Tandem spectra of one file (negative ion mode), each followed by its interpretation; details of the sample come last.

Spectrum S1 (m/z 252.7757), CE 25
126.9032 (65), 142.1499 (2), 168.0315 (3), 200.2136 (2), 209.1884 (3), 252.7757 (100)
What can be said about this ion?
Reads as inorganic or metal-containing ion. This scan alone may not settle the call. Elutes at 15.8 min.

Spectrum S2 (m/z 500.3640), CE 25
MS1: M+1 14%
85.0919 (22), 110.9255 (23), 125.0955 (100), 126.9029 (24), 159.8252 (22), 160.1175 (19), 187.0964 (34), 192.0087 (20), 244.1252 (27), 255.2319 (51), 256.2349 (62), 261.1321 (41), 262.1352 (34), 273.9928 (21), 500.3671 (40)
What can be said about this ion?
Composition C28H51O7-; not identified further. The selected precursor is its M+1 isotope peak. Elutes at 16.9 min.

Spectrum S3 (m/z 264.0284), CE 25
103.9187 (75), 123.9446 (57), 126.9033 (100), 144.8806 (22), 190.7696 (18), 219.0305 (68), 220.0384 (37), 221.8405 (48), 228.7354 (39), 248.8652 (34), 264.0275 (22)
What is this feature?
Reads as inorganic or metal-containing ion. Elutes at 17.7 min.

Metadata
Species: Mus musculus
Instrument: Thermo Q Exactive Plus Orbitrap
Preparation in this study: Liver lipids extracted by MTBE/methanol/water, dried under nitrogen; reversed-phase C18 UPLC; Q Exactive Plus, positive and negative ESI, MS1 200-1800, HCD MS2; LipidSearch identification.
Treatment: normal diet
Time: 16 weeks
Method: negative mode, reversed phase C18
Genotype: LBP overexpression knock-in (LBP KI/KI)
Material: liver
Data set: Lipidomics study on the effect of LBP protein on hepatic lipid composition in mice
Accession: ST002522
